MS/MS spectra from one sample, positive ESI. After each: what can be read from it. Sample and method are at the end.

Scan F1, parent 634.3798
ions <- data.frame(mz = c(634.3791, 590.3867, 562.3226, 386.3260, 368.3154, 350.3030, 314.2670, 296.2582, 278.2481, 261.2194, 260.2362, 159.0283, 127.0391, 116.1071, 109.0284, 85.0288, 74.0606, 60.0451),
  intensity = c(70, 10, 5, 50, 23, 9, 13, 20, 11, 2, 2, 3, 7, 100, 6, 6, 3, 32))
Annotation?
Small ions: 127.0391 C6H7O3+, 116.1071 C6H14NO+, 109.0284 C6H5O2+, 85.0288 C4H5O2+, 60.0451 C2H6NO+. RT = 5.6 min

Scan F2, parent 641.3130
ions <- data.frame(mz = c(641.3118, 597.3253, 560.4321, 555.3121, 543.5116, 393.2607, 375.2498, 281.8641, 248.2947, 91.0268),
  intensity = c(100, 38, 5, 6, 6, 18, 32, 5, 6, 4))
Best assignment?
C30H50NaO13+; most likely C30H50O13 as [M+Na]+. No structure assigned. RT = 6.0 min.
Fragment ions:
  m/z 641.3118 C30H50NaO13+ precursor
  m/z 597.3253 C29H50NaO11+
  m/z 555.3121 C27H48NaO10+
  m/z 393.2607 C21H38NaO5+
  m/z 375.2498 C21H36NaO4+

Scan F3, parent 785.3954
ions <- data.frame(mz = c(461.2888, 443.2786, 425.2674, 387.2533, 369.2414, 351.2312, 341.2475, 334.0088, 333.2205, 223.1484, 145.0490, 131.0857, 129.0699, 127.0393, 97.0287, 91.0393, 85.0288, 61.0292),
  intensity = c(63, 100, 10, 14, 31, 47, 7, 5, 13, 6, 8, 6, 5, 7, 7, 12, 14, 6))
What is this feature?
Best ion formula, uncertain: C39H61O16+. Likely class: Steroids and steroid derivatives. RT = 6.0 min.
Fragment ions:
  m/z 461.2888 C27H41O6+
  m/z 443.2786 C27H39O5+
  m/z 425.2674 C27H37O4+
  m/z 387.2533 C24H35O4+
  m/z 369.2414 C24H33O3+
  m/z 351.2312 C24H31O2+
  m/z 341.2475 C23H33O2+
  m/z 333.2205 C24H29O+
  m/z 223.1484 C17H19+
  m/z 145.0490 C6H9O4+
  m/z 131.0857 C10H11+
  m/z 129.0699 C10H9+
  m/z 127.0393 C6H7O3+
  m/z 97.0287 C5H5O2+
  m/z 91.0393 C3H7O3+
  m/z 85.0288 C4H5O2+
  m/z 61.0292 C2H5O2+

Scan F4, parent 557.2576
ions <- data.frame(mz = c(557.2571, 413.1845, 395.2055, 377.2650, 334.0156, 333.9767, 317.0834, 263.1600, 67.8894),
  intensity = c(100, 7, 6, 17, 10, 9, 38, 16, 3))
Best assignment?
Best ion formula, uncertain: C25H42NaO12+. RT = 5.7 min.
Fragment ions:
  m/z 557.2571 C25H42NaO12+ precursor
  m/z 377.2650 C21H38NaO4+
  m/z 334.0156 C9H11NaO12+•
  m/z 317.0834 C11H18NaO9+

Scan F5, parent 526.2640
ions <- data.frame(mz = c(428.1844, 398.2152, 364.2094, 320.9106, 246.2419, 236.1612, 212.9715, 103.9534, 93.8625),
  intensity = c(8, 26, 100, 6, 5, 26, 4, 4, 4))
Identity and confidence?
C26H40NO10+; most likely C26H36O10 as [M+NH4]+. No structure assigned. A better scan would help confirm this. RT = 5.5 min.
Fragment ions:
  m/z 246.2419 C14H32NO2+

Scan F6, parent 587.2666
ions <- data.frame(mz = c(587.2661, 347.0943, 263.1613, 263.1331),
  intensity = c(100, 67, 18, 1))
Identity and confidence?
Best ion formula, uncertain: C26H44NaO13+. RT = 5.5 min.
Fragment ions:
  m/z 587.2661 C26H44NaO13+ precursor
  m/z 347.0943 C12H20NaO10+
  m/z 263.1613 C14H24NaO3+

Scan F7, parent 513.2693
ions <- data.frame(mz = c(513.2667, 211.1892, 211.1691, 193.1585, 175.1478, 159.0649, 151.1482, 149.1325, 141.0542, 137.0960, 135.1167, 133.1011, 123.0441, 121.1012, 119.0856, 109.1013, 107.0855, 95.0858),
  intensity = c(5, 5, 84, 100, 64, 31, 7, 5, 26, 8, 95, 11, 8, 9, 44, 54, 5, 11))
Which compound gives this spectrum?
Ion formula C26H41O10+; adduct and structure open. A better scan would help confirm this. RT = 6.0 min.
Fragment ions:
  m/z 513.2667 C26H41O10+ precursor
  m/z 211.1691 C13H23O2+
  m/z 193.1585 C13H21O+
  m/z 175.1478 C13H19+
  m/z 159.0649 C7H11O4+
  m/z 151.1482 C11H19+
  m/z 149.1325 C11H17+
  m/z 141.0542 C7H9O3+
  m/z 137.0960 C9H13O+
  m/z 135.1167 C10H15+
  m/z 133.1011 C10H13+
  m/z 123.0441 C7H7O2+
  m/z 121.1012 C9H13+
  m/z 119.0856 C9H11+
  m/z 109.1013 C8H13+
  m/z 107.0855 C8H11+
  m/z 95.0858 C7H11+

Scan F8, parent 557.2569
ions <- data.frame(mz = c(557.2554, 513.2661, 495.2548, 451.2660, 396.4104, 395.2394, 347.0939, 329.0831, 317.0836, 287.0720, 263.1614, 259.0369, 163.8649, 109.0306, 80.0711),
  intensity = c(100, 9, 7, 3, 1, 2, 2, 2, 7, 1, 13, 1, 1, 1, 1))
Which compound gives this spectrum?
Best ion formula, uncertain: C25H42NaO12+. RT = 5.8 min.
Fragment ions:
  m/z 557.2554 C25H42NaO12+ precursor
  m/z 513.2661 C24H42NaO10+
  m/z 495.2548 C24H40NaO9+
  m/z 451.2660 C23H40NaO7+
  m/z 395.2394 C20H36NaO6+
  m/z 347.0939 C12H20NaO10+
  m/z 329.0831 C12H18NaO9+
  m/z 317.0836 C11H18NaO9+
  m/z 263.1614 C14H24NaO3+

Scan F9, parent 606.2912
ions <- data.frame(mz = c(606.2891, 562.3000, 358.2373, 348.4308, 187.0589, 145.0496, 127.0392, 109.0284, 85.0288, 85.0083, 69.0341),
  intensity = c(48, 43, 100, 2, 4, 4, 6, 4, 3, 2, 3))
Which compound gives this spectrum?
Best ion formula, uncertain: C31H44NO11+. RT = 5.5 min.
Fragment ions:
  m/z 606.2891 C31H44NO11+ precursor
  m/z 562.3000 C30H44NO9+
  m/z 358.2373 C22H32NO3+
  m/z 127.0392 C6H7O3+
  m/z 109.0284 C6H5O2+

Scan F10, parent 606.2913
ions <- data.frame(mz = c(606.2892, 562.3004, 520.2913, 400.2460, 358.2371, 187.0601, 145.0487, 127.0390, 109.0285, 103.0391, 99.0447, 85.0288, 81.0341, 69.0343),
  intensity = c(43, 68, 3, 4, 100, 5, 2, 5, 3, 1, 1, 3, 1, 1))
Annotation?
Best ion formula, uncertain: C31H44NO11+. RT = 5.5 min.
Fragment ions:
  m/z 606.2892 C31H44NO11+ precursor
  m/z 562.3004 C30H44NO9+
  m/z 358.2371 C22H32NO3+
  m/z 187.0601 C8H11O5+
  m/z 127.0390 C6H7O3+

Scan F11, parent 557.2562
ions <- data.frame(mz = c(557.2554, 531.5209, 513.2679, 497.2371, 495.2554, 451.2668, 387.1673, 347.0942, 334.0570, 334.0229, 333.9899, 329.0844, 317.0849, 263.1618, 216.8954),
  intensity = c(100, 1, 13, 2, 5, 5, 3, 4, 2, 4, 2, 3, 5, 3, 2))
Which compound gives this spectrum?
C25H42NaO12+; most likely C25H42O12 as [M+Na]+. No structure assigned. RT = 5.8 min.
Fragment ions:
  m/z 557.2554 C25H42NaO12+ precursor
  m/z 513.2679 C24H42NaO10+
  m/z 495.2554 C24H40NaO9+
  m/z 451.2668 C23H40NaO7+
  m/z 347.0942 C12H20NaO10+
  m/z 329.0844 C12H18NaO9+
  m/z 317.0849 C11H18NaO9+
  m/z 263.1618 C14H24NaO3+

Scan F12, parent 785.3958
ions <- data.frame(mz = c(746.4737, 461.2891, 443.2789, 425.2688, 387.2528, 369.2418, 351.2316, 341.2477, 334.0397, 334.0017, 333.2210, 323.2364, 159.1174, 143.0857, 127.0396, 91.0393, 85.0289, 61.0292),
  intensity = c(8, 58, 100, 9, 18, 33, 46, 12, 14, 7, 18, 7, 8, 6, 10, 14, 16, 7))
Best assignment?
Best ion formula, uncertain: C39H61O16+. Likely class: Steroids and steroid derivatives. RT = 6.0 min.
Fragment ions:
  m/z 461.2891 C27H41O6+
  m/z 443.2789 C27H39O5+
  m/z 425.2688 C27H37O4+
  m/z 387.2528 C24H35O4+
  m/z 369.2418 C24H33O3+
  m/z 351.2316 C24H31O2+
  m/z 341.2477 C23H33O2+
  m/z 333.2210 C24H29O+
  m/z 323.2364 C23H31O+
  m/z 159.1174 C12H15+
  m/z 143.0857 C11H11+
  m/z 127.0396 C6H7O3+
  m/z 91.0393 C3H7O3+
  m/z 85.0289 C4H5O2+
  m/z 61.0292 C2H5O2+

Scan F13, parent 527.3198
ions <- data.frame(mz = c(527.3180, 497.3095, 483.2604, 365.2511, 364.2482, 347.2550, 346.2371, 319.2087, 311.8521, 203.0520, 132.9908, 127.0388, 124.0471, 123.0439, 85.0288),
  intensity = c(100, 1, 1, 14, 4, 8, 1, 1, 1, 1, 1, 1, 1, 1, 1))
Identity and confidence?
Losses from the precursor: C6H12O6 to 347.2550. Small ions: 85.0288 C4H5O2+. RT = 5.7 min

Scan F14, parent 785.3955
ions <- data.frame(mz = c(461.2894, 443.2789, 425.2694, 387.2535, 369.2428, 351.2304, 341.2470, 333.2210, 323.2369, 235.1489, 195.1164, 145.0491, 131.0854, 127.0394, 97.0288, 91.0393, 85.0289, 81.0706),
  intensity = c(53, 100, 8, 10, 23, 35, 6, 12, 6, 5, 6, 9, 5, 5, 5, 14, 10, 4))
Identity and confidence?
Best ion formula, uncertain: C39H61O16+. Likely class: Steroids and steroid derivatives. RT = 6.0 min.
Fragment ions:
  m/z 461.2894 C27H41O6+
  m/z 443.2789 C27H39O5+
  m/z 425.2694 C27H37O4+
  m/z 387.2535 C24H35O4+
  m/z 369.2428 C24H33O3+
  m/z 351.2304 C24H31O2+
  m/z 341.2470 C23H33O2+
  m/z 333.2210 C24H29O+
  m/z 323.2369 C23H31O+
  m/z 235.1489 C18H19+
  m/z 195.1164 C15H15+
  m/z 145.0491 C6H9O4+
  m/z 131.0854 C10H11+
  m/z 127.0394 C6H7O3+
  m/z 97.0288 C5H5O2+
  m/z 91.0393 C3H7O3+
  m/z 85.0289 C4H5O2+
  m/z 81.0706 C6H9+

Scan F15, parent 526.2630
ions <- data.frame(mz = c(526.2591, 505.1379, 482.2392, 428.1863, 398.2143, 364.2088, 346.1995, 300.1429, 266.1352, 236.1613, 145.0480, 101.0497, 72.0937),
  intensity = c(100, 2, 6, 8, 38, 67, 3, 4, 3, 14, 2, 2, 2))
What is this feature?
Candidate ion formulas, none certain: C24H41NNaO10+ (83% of fragment height). Losses from the precursor: C6H10O5 to 364.2088. RT = 5.5 min

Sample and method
Sample origin: Tilia americana
MS platform: Orbitrap Fusion
Material: leaf
Setting: botanical garden, adult live plants
Dataset: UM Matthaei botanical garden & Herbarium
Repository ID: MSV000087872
